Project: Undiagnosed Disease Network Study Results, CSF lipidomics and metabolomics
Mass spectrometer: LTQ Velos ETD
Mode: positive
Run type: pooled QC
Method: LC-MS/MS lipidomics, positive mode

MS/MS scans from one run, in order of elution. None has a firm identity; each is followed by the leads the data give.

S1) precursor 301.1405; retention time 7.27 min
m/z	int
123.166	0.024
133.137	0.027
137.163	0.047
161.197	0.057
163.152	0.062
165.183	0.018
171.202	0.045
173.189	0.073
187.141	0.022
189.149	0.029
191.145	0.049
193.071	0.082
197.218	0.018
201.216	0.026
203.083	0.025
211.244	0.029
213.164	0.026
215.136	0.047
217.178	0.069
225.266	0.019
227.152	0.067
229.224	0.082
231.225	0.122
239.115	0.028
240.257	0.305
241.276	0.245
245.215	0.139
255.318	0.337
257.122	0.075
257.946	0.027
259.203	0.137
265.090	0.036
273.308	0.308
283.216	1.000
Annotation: The ion is C16H22NaO4+. Another ion of the same compound would help confirm this.

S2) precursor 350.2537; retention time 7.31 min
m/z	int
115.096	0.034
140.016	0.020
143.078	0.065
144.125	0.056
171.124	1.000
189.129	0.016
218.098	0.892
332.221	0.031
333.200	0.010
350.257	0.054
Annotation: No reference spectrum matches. No confident formula. Small ions: 171.124 C7H15N4O+, 144.125 C5H14N5+.

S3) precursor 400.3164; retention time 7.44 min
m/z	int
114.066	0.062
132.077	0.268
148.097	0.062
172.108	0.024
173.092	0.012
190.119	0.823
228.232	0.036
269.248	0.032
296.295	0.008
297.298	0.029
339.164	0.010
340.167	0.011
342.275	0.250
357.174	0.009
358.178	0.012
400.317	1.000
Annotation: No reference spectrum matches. Tentative formulas, best first: C21H42N3O4+, score 0.84. If right, neutral C21H41N3O4, [M+H]+. Under C21H42N3O4+: fragment formulas: 342.275 C18H36N3O3+, 228.232 C14H30NO+, 190.119 C7H16N3O3+, 148.097 C6H14NO3+, 132.077 C4H10N3O2+, 114.066 C4H8N3O+.

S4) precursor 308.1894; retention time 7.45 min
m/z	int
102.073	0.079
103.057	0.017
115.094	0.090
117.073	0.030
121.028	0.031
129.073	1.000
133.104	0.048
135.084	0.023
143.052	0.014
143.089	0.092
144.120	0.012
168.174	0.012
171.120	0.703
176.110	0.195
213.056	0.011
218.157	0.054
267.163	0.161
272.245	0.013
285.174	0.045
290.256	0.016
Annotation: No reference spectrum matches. Tentative formulas, best first: C14H30NO4S+, score 0.28.

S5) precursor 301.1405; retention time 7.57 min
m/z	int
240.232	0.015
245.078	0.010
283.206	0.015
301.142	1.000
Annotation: The ion is C16H22NaO4+. Another ion of the same compound would help confirm this.

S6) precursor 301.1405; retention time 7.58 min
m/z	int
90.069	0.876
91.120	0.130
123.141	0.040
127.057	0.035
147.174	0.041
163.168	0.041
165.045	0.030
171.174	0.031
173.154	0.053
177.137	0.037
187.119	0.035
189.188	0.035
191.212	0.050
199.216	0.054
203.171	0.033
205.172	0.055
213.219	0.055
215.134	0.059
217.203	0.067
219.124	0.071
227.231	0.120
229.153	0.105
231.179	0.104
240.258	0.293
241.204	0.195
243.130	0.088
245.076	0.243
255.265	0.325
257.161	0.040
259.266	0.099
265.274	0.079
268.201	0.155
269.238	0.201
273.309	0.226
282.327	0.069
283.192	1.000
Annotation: Ion formula probably C16H22NaO4+. A better scan would help confirm this.

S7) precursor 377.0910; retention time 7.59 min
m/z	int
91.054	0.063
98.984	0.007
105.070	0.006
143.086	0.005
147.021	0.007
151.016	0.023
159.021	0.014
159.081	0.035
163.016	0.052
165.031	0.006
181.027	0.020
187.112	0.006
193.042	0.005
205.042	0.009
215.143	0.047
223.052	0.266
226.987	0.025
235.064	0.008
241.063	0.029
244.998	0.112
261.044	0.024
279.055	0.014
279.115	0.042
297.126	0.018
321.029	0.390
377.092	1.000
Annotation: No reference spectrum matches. No confident formula. Precursor loses C4H8 to 321.029, H3PO4 to 279.115. Small ions: 91.054 C7H7+.

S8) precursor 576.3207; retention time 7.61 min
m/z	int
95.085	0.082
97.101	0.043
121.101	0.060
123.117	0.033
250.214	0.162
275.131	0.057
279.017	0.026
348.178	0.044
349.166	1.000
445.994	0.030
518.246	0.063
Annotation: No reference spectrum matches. No confident formula. Small ions: 121.101 C9H13+, 95.085 C7H11+.
